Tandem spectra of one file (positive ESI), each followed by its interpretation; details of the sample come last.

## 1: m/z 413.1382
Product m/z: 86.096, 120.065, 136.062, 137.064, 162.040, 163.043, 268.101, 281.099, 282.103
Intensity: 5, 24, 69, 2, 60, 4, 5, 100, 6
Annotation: Small ions: 136.062 C5H6N5+, 120.065 C4H10NO3+, 86.096 C5H12N+. No confident formula. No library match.

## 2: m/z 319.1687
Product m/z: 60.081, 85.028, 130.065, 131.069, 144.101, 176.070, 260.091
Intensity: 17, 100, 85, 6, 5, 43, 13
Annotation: Small ions: 130.065 C9H8N+, 85.028 C4H5O2+, 60.081 C3H10N+. Candidate ion formulas, none certain: C14H27N2O4S+, score 0.20. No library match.

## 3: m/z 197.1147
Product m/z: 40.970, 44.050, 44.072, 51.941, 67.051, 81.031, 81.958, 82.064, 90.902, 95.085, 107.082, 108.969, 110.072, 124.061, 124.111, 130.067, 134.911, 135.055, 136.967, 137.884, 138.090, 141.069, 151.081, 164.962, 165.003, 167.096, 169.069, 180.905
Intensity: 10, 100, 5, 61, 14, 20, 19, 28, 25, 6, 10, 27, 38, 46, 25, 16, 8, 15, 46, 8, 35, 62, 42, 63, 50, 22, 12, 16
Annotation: Small ions: 124.111 C8H14N+, 95.085 C7H11+, 44.050 C2H6N+. No confident formula. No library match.

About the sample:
Organism: Homo sapiens
Instrument: 6545 Q-TOF LC/MS
Study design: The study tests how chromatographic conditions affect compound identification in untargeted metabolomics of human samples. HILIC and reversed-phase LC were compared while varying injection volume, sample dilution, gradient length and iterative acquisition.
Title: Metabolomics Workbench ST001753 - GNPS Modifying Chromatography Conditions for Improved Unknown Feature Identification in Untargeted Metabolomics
